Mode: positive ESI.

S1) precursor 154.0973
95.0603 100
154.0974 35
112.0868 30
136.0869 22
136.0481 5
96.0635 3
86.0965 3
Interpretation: Likely N-Acetylhistamine, CC(=O)NCCc1c[nH]cn1 (C7H11N3O, [M+H]+). Retention time: 0.3 min.
Peak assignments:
- 154.0974 = precursor
- 136.0869 = C7H10N3+ (loss of H2O)
- 112.0868 = C5H10N3+ (loss of C2H2O)
- 95.0603 = C5H7N2+ (*CCc1c[nH]cn1)
Candidates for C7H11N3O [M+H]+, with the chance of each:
- N-Acetylhistamine, CC(=O)NCCc1c[nH]cn1 88%
- other 12%

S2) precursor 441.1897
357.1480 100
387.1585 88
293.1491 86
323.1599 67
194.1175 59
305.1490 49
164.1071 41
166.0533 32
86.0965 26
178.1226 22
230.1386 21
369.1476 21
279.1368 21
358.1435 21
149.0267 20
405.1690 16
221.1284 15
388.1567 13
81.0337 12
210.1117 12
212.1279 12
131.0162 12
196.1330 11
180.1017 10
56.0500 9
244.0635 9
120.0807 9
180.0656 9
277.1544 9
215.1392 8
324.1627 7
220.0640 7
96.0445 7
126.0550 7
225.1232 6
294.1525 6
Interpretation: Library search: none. Ranked ion formulas (unconfirmed): C17H33N2O9S+ (97% of fragment height). Mass differences fit 2 H2O to 405.1690, 3 H2O to 387.1585, C6H10O5 to 279.1368. Fragments with one fitting formula: 164.1071 C10H14NO+, 126.0550 C6H8NO2+, 120.0807 C8H10N+, 96.0445 C5H6NO+, 86.0965 C5H12N+, 81.0337 C5H5O+, 56.0500 C3H6N+. Often a marker: 86.0965 (leucine or isoleucine immonium); isomers are possible. Retention time: 0.4 min.

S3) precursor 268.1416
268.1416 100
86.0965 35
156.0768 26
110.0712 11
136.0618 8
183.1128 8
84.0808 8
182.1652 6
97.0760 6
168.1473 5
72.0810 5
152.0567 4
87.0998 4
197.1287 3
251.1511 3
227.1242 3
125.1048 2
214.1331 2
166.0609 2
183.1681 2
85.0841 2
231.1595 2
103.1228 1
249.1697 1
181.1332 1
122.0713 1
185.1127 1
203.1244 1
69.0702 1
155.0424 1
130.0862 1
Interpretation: Tentatively Oxolamine, CCN(CC)CCc1nc(-c2ccccc2)no1 (C14H19N3O, [M+Na]+). Retention time: 0.3 min.
Peak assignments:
- 268.1416 = precursor
- 214.1331 = C13H16N3+ (loss of CH3NaO)
- 125.1048 = C5H14N2Na+
- 110.0712 = C5H8N3+
- 97.0760 = C5H9N2+
- 86.0965 = C5H12N+
- 84.0808 = C5H10N+
- 72.0810 = C4H10N+
Candidates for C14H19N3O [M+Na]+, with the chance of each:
- Oxolamine, CCN(CC)CCc1nc(-c2ccccc2)no1 56%
- other 44%

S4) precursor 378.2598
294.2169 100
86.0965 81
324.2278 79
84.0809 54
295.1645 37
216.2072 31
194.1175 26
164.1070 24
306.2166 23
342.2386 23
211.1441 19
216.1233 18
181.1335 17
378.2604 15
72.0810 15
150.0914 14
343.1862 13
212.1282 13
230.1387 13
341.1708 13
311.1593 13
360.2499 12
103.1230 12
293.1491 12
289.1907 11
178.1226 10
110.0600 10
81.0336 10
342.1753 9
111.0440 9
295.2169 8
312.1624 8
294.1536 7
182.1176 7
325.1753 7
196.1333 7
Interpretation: Likely formula C17H35N3O6 ([M+H]+, ion C17H36N3O6+). This scan alone may not settle the call. Retention time: 0.4 min.
Peak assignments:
- 378.2604 = precursor
- 360.2499 = C17H34N3O5+ (loss of H2O)
- 342.2386 = C17H32N3O4+ (loss of 2 H2O)
- 324.2278 = C17H30N3O3+ (loss of 3 H2O)
- 306.2166 = C17H28N3O2+ (loss of H8O4)
- 294.2169 = C16H28N3O2+ (loss of CH8O4)
- 289.1907 = C17H25N2O2+ (loss of H11NO4)
- 230.1387 = C11H20NO4+
- 216.2072 = C11H26N3O+
- 216.1233 = C10H18NO4+
- 196.1333 = C11H18NO2+
- 194.1175 = C11H16NO2+
- 182.1176 = C10H16NO2+
- 181.1335 = C10H17N2O+
- 178.1226 = C11H16NO+
- 164.1070 = C10H14NO+
- 150.0914 = C9H12NO+
- 111.0440 = C6H7O2+
- 110.0600 = C6H8NO+
- 103.1230 = C5H15N2+
- 86.0965 = C5H12N+
- 84.0809 = C5H10N+
- 81.0336 = C5H5O+
- 72.0810 = C4H10N+

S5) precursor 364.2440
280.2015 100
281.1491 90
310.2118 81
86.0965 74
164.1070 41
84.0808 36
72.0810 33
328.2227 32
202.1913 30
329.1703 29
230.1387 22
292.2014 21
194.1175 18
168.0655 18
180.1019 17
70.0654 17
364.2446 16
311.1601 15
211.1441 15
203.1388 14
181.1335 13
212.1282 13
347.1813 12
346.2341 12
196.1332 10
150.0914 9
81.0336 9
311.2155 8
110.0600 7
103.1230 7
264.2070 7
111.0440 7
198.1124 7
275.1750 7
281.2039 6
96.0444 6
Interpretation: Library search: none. Ranked ion formulas (unconfirmed): C16H34N3O6+ (80% of fragment height). The first would be C16H33N3O6 as [M+H]+. Under C16H34N3O6+: peaks explained: 346.2341 C16H32N3O5+, 328.2227 C16H30N3O4+, 310.2118 C16H28N3O3+, 292.2014 C16H26N3O2+, 280.2015 C15H26N3O2+, 275.1750 C16H23N2O2+, 264.2070 C15H26N3O+, 230.1387 C11H20NO4+, 203.1388 C9H19N2O3+, 202.1913 C10H24N3O+, 198.1124 C10H16NO3+, 196.1332 C11H18NO2+, 194.1175 C11H16NO2+, 181.1335 C10H17N2O+, 180.1019 C10H14NO2+, 168.0655 C8H10NO3+, 164.1070 C10H14NO+, 150.0914 C9H12NO+, 111.0440 C6H7O2+, 110.0600 C6H8NO+, 103.1230 C5H15N2+, 96.0444 C5H6NO+, 86.0965 C5H12N+, 84.0808 C5H10N+, 81.0336 C5H5O+, 72.0810 C4H10N+, 70.0654 C4H8N+. Mass differences fit H2O to 346.2341, 2 H2O to 328.2227, 3 H2O to 310.2118, C6H10O5 to 202.1913. Retention time: 0.3 min.

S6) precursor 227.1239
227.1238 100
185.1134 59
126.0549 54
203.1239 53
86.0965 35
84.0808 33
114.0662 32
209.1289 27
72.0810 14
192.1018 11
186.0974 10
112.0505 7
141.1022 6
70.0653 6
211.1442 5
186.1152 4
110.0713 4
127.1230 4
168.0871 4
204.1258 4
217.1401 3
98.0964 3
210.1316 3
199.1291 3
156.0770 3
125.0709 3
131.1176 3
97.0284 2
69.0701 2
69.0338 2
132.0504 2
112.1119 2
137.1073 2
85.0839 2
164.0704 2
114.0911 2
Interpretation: Best ion formula, uncertain: C8H15N6O2+. The call may need more than this one scan. Retention time: 0.3 min.
Peak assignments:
- 227.1238 = precursor
- 199.1291 = C7H15N6O+ (loss of CO)
- 168.0871 = C6H10N5O+ (loss of C2H5NO)
- 156.0770 = C6H10N3O2+ (loss of C2H5N3)
- 131.1176 = C6H15N2O+ (loss of C2N4O)
- 125.0709 = C6H9N2O+
- 114.0662 = C4H8N3O+
- 112.0505 = C4H6N3O+
- 110.0713 = C5H8N3+
- 86.0965 = C5H12N+
- 84.0808 = C5H10N+
- 72.0810 = C4H10N+
- 70.0653 = C4H8N+

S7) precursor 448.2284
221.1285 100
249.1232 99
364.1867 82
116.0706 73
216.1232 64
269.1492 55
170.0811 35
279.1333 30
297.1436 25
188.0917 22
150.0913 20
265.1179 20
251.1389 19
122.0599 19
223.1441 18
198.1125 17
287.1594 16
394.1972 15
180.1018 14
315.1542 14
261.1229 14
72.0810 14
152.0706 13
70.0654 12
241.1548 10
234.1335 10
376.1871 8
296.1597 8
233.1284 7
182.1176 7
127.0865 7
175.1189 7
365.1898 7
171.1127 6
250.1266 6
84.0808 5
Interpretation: Likely formula C19H33N3O9 ([M+H]+, ion C19H34N3O9+). Retention time: 0.4 min.
Peak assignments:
- 394.1972 = C19H28N3O6+ (loss of 3 H2O)
- 376.1871 = C19H26N3O5+ (loss of H8O4)
- 364.1867 = C18H26N3O5+ (loss of CH8O4)
- 315.1542 = C14H23N2O6+
- 297.1436 = C14H21N2O5+
- 296.1597 = C14H22N3O4+
- 287.1594 = C13H23N2O5+
- 269.1492 = C13H21N2O4+
- 251.1389 = C13H19N2O3+
- 241.1548 = C12H21N2O3+
- 234.1335 = C10H20NO5+
- 233.1284 = C13H17N2O2+
- 223.1441 = C12H19N2O2+
- 221.1285 = C12H17N2O2+
- 216.1232 = C10H18NO4+
- 198.1125 = C10H16NO3+
- 188.0917 = C8H14NO4+
- 182.1176 = C10H16NO2+
- 180.1018 = C10H14NO2+
- 171.1127 = C8H15N2O2+
- 170.0811 = C8H12NO3+
- 152.0706 = C8H10NO2+
- 150.0913 = C9H12NO+
- 127.0865 = C6H11N2O+
- 122.0599 = C7H8NO+
- 116.0706 = C5H10NO2+
- 84.0808 = C5H10N+
- 72.0810 = C4H10N+
- 70.0654 = C4H8N+
Candidates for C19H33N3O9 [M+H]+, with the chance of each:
- CC(NC(=O)C(NCC(=O)C(O)C(O)C(O)CO)C(C)C)C(=O)N1CCCC1C(=O)O (in silico) 18%
- other 82%

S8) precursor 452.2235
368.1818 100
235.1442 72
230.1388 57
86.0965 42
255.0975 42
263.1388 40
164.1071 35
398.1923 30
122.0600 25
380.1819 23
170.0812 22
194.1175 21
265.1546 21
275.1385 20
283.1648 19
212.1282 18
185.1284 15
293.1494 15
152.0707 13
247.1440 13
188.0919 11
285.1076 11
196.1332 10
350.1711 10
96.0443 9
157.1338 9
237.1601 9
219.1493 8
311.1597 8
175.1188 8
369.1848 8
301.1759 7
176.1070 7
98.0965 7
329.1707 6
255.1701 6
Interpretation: Best ion formula, uncertain: C18H34N3O10+. This scan alone may not settle the call. Retention time: 0.4 min.
Peak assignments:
- 398.1923 = C18H28N3O7+ (loss of 3 H2O)
- 380.1819 = C18H26N3O6+ (loss of H8O4)
- 368.1818 = C17H26N3O6+ (loss of CH8O4)
- 350.1711 = C17H24N3O5+
- 329.1707 = C15H25N2O6+
- 311.1597 = C15H23N2O5+
- 301.1759 = C14H25N2O5+
- 293.1494 = C15H21N2O4+
- 283.1648 = C14H23N2O4+
- 275.1385 = C15H19N2O3+
- 255.1701 = C13H23N2O3+
- 247.1440 = C14H19N2O2+
- 237.1601 = C13H21N2O2+
- 235.1442 = C13H19N2O2+
- 230.1388 = C11H20NO4+
- 219.1493 = C13H19N2O+
- 212.1282 = C11H18NO3+
- 196.1332 = C11H18NO2+
- 194.1175 = C11H16NO2+
- 188.0919 = C8H14NO4+
- 185.1284 = C9H17N2O2+
- 176.1070 = C11H14NO+
- 170.0812 = C8H12NO3+
- 164.1071 = C10H14NO+
- 157.1338 = C8H17N2O+
- 152.0707 = C8H10NO2+
- 122.0600 = C7H8NO+
- 98.0965 = C6H12N+
- 96.0443 = C5H6NO+
- 86.0965 = C5H12N+

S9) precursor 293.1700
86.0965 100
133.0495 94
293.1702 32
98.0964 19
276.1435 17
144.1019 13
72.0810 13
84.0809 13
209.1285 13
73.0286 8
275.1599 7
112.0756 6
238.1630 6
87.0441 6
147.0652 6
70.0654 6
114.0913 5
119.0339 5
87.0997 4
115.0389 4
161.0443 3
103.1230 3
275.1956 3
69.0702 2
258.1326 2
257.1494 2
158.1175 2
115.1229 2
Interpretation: Best ion formula, uncertain: C12H25N2O6+. Class: Carboxylic acids and derivatives. Retention time: 0.3 min.
Peak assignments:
- 293.1702 = precursor
- 276.1435 = C12H22NO6+ (loss of NH3)
- 275.1599 = C12H23N2O5+ (loss of H2O)
- 209.1285 = C11H17N2O2+ (loss of CH8O4)
- 147.0652 = C6H11O4+
- 144.1019 = C7H14NO2+
- 133.0495 = C5H9O4+
- 119.0339 = C4H7O4+
- 114.0913 = C6H12NO+
- 112.0756 = C6H10NO+
- 98.0964 = C6H12N+
- 87.0441 = C4H7O2+
- 86.0965 = C5H12N+
- 84.0809 = C5H10N+
- 73.0286 = C3H5O2+
- 72.0810 = C4H10N+
- 70.0654 = C4H8N+

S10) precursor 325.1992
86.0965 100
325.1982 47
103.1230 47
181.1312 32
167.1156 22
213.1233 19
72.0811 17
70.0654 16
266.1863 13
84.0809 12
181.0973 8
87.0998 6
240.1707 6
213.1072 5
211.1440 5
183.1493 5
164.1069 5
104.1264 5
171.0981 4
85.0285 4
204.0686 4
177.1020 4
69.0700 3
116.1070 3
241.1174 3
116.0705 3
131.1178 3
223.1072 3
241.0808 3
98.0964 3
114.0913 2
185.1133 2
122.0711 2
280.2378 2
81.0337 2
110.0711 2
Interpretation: Tentatively N1,N12-Diacetylspermine, CC(=O)NCCCNCCCCNCCCNC(C)=O (C14H30N4O2, [M+K]+). Another ion of the same compound would help confirm this. Retention time: 0.3 min.
Peak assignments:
- 325.1982 = precursor
- 240.1707 = C12H22N3O2+ (loss of C2H8KN)
- 211.1440 = C11H19N2O2+
- 183.1493 = C10H19N2O+
- 164.1069 = C10H14NO+
- 103.1230 = C5H15N2+
- 86.0965 = C5H12N+
- 84.0809 = C5H10N+
- 72.0811 = C4H10N+
- 70.0654 = C4H8N+

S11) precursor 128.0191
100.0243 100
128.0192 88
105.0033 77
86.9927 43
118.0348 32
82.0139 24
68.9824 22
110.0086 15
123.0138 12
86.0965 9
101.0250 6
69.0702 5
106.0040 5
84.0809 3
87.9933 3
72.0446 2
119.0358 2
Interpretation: Reads as magnesium adduct ion (MgC3H6NO3+). Retention time: 0.2 min.

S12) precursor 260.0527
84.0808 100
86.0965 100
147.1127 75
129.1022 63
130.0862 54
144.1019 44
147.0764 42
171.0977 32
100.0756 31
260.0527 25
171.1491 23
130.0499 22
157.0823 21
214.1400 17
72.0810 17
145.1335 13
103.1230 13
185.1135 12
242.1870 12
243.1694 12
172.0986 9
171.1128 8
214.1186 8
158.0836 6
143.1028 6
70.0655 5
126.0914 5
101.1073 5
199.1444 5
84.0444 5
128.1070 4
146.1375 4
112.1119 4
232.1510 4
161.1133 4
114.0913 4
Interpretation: Likely inorganic or metal-containing ion. This scan alone may not settle the call. Retention time: 0.3 min.

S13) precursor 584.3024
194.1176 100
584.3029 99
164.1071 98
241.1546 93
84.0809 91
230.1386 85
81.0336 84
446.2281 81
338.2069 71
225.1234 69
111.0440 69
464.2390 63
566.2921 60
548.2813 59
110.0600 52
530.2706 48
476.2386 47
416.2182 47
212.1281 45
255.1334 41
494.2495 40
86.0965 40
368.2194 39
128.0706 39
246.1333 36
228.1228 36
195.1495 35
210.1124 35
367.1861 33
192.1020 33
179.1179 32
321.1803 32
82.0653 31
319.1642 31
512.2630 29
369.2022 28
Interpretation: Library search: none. Formula: undetermined. Mass differences fit H2O to 566.2921, 2 H2O to 548.2813, 3 H2O to 530.2706. Fragments with one fitting formula: 164.1071 C10H14NO+, 128.0706 C6H10NO2+, 86.0965 C5H12N+, 84.0809 C5H10N+, 82.0653 C5H8N+, 81.0336 C5H5O+. Often a marker: 86.0965 (leucine or isoleucine immonium), 84.0809 (lysine or pipecolate immonium); isomers are possible. Retention time: 0.3 min.

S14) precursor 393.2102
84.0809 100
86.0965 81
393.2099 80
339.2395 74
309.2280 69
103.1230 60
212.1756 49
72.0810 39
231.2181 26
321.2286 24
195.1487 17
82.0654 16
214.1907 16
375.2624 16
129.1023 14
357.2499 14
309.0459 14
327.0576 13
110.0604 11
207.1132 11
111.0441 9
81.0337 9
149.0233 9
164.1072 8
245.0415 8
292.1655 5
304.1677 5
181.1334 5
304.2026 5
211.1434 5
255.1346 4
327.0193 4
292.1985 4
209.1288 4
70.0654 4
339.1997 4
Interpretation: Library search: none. Formula: undetermined. Fragments with one fitting formula: 164.1072 C10H14NO+, 129.1023 C6H13N2O+, 111.0441 C6H7O2+, 110.0604 C6H8NO+, 103.1230 C5H15N2+, 86.0965 C5H12N+, 84.0809 C5H10N+, 82.0654 C5H8N+, 81.0337 C5H5O+, 72.0810 C4H10N+. Often a marker: 86.0965 (leucine or isoleucine immonium), 84.0809 (lysine or pipecolate immonium); isomers are possible. Retention time: 0.2 min.

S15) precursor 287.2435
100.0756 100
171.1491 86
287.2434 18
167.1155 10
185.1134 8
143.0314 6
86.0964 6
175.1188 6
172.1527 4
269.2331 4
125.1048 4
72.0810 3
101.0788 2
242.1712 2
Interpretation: Likely N1,N12-Diacetylspermine, CC(=O)NCCCNCCCCNCCCNC(C)=O (C14H30N4O2, [M+H]+). Class: Carboximidic acids and derivatives. Retention time: 0.3 min.
Peak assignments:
- 287.2434 = precursor
- 269.2331 = C14H29N4O+ (loss of H2O)
- 175.1188 = C6H15N4O2+
- 171.1491 = C9H19N2O+ (*CCCCNCCCNC(C)=O)
- 100.0756 = C5H10NO+ (*CCCNC(C)=O)
- 86.0964 = C5H12N+
Candidates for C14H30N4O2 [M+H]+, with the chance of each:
- N1,N12-Diacetylspermine, CC(=O)NCCCNCCCCNCCCNC(C)=O 72%
- other 28%

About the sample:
Source: Homo sapiens
Acquired on: Q Exactive
Study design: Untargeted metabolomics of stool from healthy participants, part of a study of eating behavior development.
Extract: ethanol-water (9:1)
Material: stool
Clinical group: healthy
Method: C18 RP-UHPLC, Q Exactive, positive mode
Data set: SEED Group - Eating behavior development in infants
